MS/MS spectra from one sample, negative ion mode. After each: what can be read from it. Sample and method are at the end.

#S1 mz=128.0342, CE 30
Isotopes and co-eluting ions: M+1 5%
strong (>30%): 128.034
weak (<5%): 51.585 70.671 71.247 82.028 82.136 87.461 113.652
Best ion formula, uncertain: C5H6NO3-. A better scan would help confirm this. Elutes at 14.6 min.

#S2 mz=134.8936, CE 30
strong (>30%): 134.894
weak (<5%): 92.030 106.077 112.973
Reads as inorganic or metal-containing ion. A better scan would help confirm this. Elutes at 14.6 min.

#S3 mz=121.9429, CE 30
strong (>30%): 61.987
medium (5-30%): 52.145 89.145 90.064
Reads as inorganic or metal-containing ion. A better scan would help confirm this. Elutes at 14.6 min.

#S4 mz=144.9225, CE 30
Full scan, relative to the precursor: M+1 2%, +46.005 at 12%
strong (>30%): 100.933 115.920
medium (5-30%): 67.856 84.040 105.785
Reads as inorganic or metal-containing ion. A better scan would help confirm this. Elutes at 14.6 min.

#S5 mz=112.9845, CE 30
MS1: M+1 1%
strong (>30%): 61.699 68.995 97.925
Composition C2F3O2-; not identified further. A better scan would help confirm this. Some main peaks are unassigned, so the spectrum may be mixed. Elutes at 14.6 min.

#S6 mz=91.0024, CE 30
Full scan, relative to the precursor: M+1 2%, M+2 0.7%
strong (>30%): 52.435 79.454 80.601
Reads as inorganic or metal-containing ion. A better scan would help confirm this. Elutes at 14.7 min.

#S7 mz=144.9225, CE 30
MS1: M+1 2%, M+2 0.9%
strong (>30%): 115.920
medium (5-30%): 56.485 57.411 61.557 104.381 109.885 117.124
Reads as inorganic or metal-containing ion. A better scan would help confirm this. Elutes at 14.7 min.

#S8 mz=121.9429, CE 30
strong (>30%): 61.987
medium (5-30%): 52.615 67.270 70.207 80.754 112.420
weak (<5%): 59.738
Reads as inorganic or metal-containing ion. A better scan would help confirm this. Elutes at 14.7 min.

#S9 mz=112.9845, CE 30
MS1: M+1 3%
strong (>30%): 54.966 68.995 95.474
Composition C2F3O2-; not identified further. A better scan would help confirm this. Some main peaks are unassigned, so the spectrum may be mixed. Elutes at 14.7 min.

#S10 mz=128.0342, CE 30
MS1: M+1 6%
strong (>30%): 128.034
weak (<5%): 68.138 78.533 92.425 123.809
Best ion formula, uncertain: C5H6NO3-. A better scan would help confirm this. Elutes at 14.7 min.

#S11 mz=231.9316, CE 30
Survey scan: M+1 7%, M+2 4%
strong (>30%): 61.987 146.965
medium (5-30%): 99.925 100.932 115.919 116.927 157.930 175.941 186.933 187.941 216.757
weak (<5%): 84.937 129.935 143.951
Reads as inorganic or metal-containing ion. Elutes at 14.7 min.

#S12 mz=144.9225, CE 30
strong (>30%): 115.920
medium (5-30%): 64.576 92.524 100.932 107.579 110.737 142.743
Reads as inorganic or metal-containing ion. Elutes at 14.7 min.

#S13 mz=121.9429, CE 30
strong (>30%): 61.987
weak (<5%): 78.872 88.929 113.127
Reads as inorganic or metal-containing ion. Elutes at 14.7 min.

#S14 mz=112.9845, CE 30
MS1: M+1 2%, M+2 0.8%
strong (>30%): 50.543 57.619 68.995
Composition C2F3O2-; not identified further. A better scan would help confirm this. Some main peaks are unassigned, so the spectrum may be mixed. Elutes at 14.8 min.

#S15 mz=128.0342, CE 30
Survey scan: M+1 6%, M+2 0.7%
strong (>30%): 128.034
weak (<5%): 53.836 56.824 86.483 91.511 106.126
Best ion formula, uncertain: C5H6NO3-. A better scan would help confirm this. Elutes at 14.8 min.

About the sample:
Species: Arabidopsis thaliana
Mass spectrometer: Thermo Q Exactive HF hybrid Orbitrap
Material: plant tissue
Method: HILIC amide, negative mode
Title: Arabidopsis Nit1 knockout metabolomics
